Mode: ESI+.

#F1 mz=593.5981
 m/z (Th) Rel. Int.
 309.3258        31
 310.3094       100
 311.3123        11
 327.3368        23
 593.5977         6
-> [M+H]+ of C38H76N2O2; probably CCCCCCCCCCCCCCCCCC(=O)NCCNC(=O)CCCCCCCCCCCCCCCCC or a near isomer. Likely class: Fatty Acyls. Observed at 7.0 min.
Candidates for C38H76N2O2 [M+H]+, with the chance of each: CCCCCCCCCCCCCCCCCC(=O)NCCNC(=O)CCCCCCCCCCCCCCCCC 0.75; none of these 0.25
Annotated peaks: 309.3258 = C20H41N2+; 310.3094 = C20H40NO+; 327.3368 = C20H43N2O+; 593.5977 = precursor

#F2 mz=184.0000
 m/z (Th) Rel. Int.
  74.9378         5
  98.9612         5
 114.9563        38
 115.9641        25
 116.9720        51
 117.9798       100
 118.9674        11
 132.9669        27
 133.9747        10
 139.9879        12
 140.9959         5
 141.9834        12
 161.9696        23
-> Reads as inorganic or metal-containing ion. Observed at 7.1 min.

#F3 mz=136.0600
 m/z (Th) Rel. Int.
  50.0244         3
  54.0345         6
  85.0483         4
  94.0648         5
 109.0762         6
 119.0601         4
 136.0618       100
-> Ion formula probably C5H6N5+. Observed at 7.1 min.

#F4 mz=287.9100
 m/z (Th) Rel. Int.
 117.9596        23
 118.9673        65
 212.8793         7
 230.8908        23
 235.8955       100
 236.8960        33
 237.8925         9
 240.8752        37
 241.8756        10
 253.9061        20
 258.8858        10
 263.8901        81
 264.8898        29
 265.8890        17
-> Reads as inorganic or metal-containing ion. Observed at 7.1 min.

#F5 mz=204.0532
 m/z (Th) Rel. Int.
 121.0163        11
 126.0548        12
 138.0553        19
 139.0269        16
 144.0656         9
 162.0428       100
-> Reads as calcium adduct ion (CaC4H12N4O3+). Observed at 7.1 min.

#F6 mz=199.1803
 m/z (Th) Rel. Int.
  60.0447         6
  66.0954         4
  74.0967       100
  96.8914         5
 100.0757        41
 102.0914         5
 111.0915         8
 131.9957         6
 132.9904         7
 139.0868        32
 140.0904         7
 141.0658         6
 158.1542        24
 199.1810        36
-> C11H23N2O+; most likely C11H22N2O as [M+H]+. No structure assigned. Observed at 7.2 min.
Candidates for C11H22N2O [M+H]+, with the chance of each: 3-cyclohexyl-1,1-diethylurea, CCN(CC)C(=O)NC1CCCCC1 0.36; none of these 0.64
Annotated peaks: 60.0447 = C2H6NO+ loss of C9H17N; 74.0967 = C4H12N+ loss of C7H11NO; 100.0757 = C5H10NO+ loss of C6H13N; 102.0914 = C5H12NO+ loss of C6H11N; 111.0915 = C6H11N2+ loss of C5H12O; 158.1542 = C9H20NO+ loss of C2H3N; 199.1810 = precursor

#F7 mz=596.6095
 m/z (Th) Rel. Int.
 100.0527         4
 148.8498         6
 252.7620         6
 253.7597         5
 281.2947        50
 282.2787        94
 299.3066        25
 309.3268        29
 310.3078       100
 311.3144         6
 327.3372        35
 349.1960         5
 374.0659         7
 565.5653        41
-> Ion formula probably C37H78N3O2+. Observed at 7.2 min.
Candidates for C37H74N2O2 [M+NH4]+, with the chance of each: N-[2-(heptadecanoylamino)ethyl]octadecanamide, CCCCCCCCCCCCCCCCCC(=O)NCCNC(=O)CCCCCCCCCCCCCCCC 0.50; none of these 0.50
Annotated peaks: 281.2947 = C18H37N2+; 282.2787 = C18H36NO+; 299.3066 = C18H39N2O+; 309.3268 = C20H41N2+; 327.3372 = C20H43N2O+; 565.5653 = C36H73N2O2+ loss of CH5N

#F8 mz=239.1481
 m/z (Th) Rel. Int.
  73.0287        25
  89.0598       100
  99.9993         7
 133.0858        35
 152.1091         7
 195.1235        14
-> [M+H]+ of C10H22O6, probably pentaethylene glycol, OCCOCCOCCOCCOCCO. Likely class: Organooxygen compounds. Observed at 7.2 min.
Candidates for C10H22O6 [M+H]+, with the chance of each: pentaethylene glycol, OCCOCCOCCOCCOCCO 0.87; none of these 0.13
Annotated peaks: 73.0287 = C3H5O2+ loss of C7H18O4; 89.0598 = C4H9O2+ from *CCOCCO; 133.0858 = C6H13O3+ from *CCOCCOCCO; 195.1235 = C8H19O5+ loss of C2H4O

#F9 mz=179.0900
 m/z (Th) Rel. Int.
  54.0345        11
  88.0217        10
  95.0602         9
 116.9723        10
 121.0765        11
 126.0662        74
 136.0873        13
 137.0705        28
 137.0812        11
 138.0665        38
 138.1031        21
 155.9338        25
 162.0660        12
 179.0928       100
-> Ion formula probably C8H11N4O+. Observed at 7.2 min.
Annotated peaks: 54.0345 = C3H4N+ loss of C5H7N3O; 95.0602 = C5H7N2+ loss of C3H4N2O; 121.0765 = C7H9N2+ loss of CH2N2O; 126.0662 = C5H8N3O+ loss of C3H3N; 136.0873 = C7H10N3+ loss of HNCO; 137.0705 = C7H9N2O+ loss of CH2N2; 138.0665 = C6H8N3O+ loss of C2H3N; 162.0660 = C8H8N3O+ loss of NH3; 179.0928 = precursor

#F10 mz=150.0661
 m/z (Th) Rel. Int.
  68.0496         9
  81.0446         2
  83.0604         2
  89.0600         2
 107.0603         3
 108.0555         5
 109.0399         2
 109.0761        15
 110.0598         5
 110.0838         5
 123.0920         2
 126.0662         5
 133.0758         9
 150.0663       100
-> Ion formula probably C7H8N3O+. Observed at 7.2 min.

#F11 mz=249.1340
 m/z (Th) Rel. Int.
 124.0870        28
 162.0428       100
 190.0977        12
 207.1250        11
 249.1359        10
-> Ion formula probably C12H17N4O2+. This ion alone may not settle the call. Observed at 7.2 min.
Annotated peaks: 124.0870 = C6H10N3+ loss of C6H7NO2; 162.0428 = C8H6N2O2+•; 190.0977 = C10H12N3O+ loss of C2H5NO; 207.1250 = C10H15N4O+ loss of C2H2O; 249.1359 = precursor

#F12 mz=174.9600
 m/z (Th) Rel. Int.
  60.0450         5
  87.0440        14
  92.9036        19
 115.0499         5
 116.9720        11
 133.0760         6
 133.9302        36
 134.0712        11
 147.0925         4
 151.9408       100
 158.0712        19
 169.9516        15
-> Reads as inorganic or metal-containing ion. Observed at 7.2 min.

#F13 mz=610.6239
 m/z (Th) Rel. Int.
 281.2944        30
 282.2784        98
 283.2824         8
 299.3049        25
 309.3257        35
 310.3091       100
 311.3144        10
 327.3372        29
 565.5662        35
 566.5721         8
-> Ion formula C38H80N3O2+; adduct and structure open. This ion alone may not settle the call. Observed at 7.2 min.
Annotated peaks: 281.2944 = C18H37N2+; 282.2784 = C18H36NO+; 299.3049 = C18H39N2O+; 309.3257 = C20H41N2+; 327.3372 = C20H43N2O+; 565.5662 = C36H73N2O2+ loss of C2H7N

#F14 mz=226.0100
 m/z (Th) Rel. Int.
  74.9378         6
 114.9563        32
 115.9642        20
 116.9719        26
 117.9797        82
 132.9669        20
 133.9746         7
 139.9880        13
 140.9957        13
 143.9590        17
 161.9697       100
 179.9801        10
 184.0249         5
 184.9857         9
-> Reads as inorganic or metal-containing ion. Observed at 7.2 min.

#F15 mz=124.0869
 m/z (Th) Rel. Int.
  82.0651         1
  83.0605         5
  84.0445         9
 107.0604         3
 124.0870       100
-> Ion formula C6H10N3+; adduct and structure open. Observed at 7.2 min.

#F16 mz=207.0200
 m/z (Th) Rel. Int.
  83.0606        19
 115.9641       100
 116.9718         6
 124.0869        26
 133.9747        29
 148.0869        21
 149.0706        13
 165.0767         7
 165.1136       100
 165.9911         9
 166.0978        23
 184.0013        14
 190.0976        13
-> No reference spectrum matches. Formula: undetermined. Observed at 7.3 min.

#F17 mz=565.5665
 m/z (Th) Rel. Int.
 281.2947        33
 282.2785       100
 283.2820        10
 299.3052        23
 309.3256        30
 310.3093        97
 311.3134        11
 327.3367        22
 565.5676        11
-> [M+H]+ of C36H72N2O2; probably N-[2-(hexadecanoylamino)ethyl]octadecanamide, CCCCCCCCCCCCCCCCCC(=O)NCCNC(=O)CCCCCCCCCCCCCCC or a near isomer. Likely class: Fatty Acyls. Observed at 7.3 min.
Candidates for C36H72N2O2 [M+H]+, with the chance of each: N-[2-(hexadecanoylamino)ethyl]octadecanamide, CCCCCCCCCCCCCCCCCC(=O)NCCNC(=O)CCCCCCCCCCCCCCC 0.73; none of these 0.27
Annotated peaks: 281.2947 = C18H37N2+; 282.2785 = C18H36NO+; 299.3052 = C18H39N2O+; 309.3256 = C20H41N2+; 310.3093 = C20H40NO+; 327.3367 = C20H43N2O+; 565.5676 = precursor

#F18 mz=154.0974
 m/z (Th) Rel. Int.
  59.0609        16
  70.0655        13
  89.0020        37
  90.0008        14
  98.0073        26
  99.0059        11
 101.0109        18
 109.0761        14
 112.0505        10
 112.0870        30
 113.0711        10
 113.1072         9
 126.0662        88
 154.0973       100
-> C7H12N3O+; most likely C7H11N3O as [M+H]+. No structure assigned. Observed at 7.3 min.
Candidates for C7H11N3O [M+H]+, with the chance of each: N-Acetylhistamine, CC(=O)NCCc1c[nH]cn1 0.34; none of these 0.66
Annotated peaks: 59.0609 = C2H7N2+ loss of C5H5NO; 70.0655 = C4H8N+ loss of C3H4N2O; 109.0761 = C6H9N2+ loss of CH3NO; 112.0505 = C4H6N3O+ loss of C3H6; 112.0870 = C5H10N3+ loss of C2H2O; 113.0711 = C5H9N2O+ loss of C2H3N; 126.0662 = C5H8N3O+ loss of C2H4; 154.0973 = precursor

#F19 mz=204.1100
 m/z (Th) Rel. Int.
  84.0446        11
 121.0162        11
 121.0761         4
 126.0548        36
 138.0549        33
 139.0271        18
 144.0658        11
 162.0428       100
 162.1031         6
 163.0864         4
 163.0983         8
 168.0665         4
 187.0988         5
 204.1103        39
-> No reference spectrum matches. Formula: undetermined. By mass alone: 144.0658 C6H10NO3+, 84.0446 C4H6NO+. Observed at 7.3 min.

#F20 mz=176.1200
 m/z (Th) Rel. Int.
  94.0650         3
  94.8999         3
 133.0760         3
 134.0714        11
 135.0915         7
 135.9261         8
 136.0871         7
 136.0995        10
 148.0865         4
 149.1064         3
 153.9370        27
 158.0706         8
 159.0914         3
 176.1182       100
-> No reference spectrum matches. Formula: undetermined. By mass alone: 136.0871 C7H10N3+, 135.0915 C8H11N2+, 134.0714 C7H8N3+, 133.0760 C8H9N2+, 94.0650 C6H8N+. Observed at 7.3 min.

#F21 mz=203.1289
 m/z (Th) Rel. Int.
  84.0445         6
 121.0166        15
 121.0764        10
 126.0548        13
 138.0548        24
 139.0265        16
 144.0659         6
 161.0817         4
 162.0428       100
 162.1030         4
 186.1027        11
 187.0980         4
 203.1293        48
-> Ion formula probably C11H15N4+. The call may need more than this one scan. Some main peaks are unassigned, so the spectrum may be mixed. Observed at 7.3 min.

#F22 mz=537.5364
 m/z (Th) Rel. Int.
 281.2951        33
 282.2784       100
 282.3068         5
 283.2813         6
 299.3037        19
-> Tentatively N-[2-(hexadecanoylamino)ethyl]hexadecanamide, CCCCCCCCCCCCCCCC(=O)NCCNC(=O)CCCCCCCCCCCCCCC or a related isomer (C34H68N2O2, [M+H]+). Likely class: Fatty Acyls. This scan alone may not settle the call. Observed at 7.3 min.
Candidates for C34H68N2O2 [M+H]+, with the chance of each: N-[2-(hexadecanoylamino)ethyl]hexadecanamide, CCCCCCCCCCCCCCCC(=O)NCCNC(=O)CCCCCCCCCCCCCCC 0.66; 2-hexyl-N-[2-(2-hexyldecanoylamino)ethyl]decanamide, CCCCCCCCC(CCCCCC)C(=O)NCCNC(=O)C(CCCCCC)CCCCCCCC 0.04; none of these 0.30
Annotated peaks: 281.2951 = C18H37N2+; 282.2784 = C18H36NO+

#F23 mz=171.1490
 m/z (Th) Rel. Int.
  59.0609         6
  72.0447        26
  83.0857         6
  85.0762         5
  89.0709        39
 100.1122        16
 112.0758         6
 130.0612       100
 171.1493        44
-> C9H19N2O+; most likely C9H18N2O as [M+H]+. No structure assigned. Observed at 7.3 min.

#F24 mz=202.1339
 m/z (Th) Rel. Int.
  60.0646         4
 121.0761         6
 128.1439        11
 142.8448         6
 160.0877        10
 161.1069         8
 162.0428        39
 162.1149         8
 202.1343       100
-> Ion formula probably C12H16N3+. This scan alone may not settle the call. Observed at 7.3 min.

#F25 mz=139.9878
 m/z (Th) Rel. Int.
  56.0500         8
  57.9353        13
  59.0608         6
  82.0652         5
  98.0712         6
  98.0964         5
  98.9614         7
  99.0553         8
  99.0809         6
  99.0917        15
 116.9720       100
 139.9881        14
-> Reads as nickel adduct ion (NiC4H6N2+). Observed at 7.4 min.

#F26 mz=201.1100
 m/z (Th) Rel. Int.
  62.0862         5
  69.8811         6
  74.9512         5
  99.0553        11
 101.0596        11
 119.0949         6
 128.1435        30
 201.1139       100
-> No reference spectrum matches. Formula: undetermined. Observed at 7.4 min.

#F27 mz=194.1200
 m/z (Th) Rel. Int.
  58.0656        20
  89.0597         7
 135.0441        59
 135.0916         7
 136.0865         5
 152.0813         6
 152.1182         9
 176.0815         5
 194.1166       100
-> C11H16NO2+; most likely C11H15NO2 as [M+H]+. No structure assigned. Observed at 7.4 min.
Annotated peaks: 58.0656 = C3H8N+ loss of C8H8O2; 135.0441 = C8H7O2+ loss of C3H9N; 194.1166 = precursor

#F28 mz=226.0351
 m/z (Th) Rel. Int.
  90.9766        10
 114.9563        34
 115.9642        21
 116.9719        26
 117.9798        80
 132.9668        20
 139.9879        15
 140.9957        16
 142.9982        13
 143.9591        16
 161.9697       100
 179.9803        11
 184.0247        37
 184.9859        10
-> Reads as inorganic or metal-containing ion. This scan alone may not settle the call. Observed at 7.4 min.

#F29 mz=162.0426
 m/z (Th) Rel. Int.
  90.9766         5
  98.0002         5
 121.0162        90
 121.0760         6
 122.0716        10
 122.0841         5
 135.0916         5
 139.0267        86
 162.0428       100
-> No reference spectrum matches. Formula: undetermined. Observed at 7.4 min.

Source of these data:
Source given for the study: environmental samples
MS platform: Q Exactive
Preparation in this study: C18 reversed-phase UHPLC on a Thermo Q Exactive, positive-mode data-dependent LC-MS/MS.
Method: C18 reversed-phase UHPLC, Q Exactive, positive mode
Title: EMP 500 Metabolomics
Tags: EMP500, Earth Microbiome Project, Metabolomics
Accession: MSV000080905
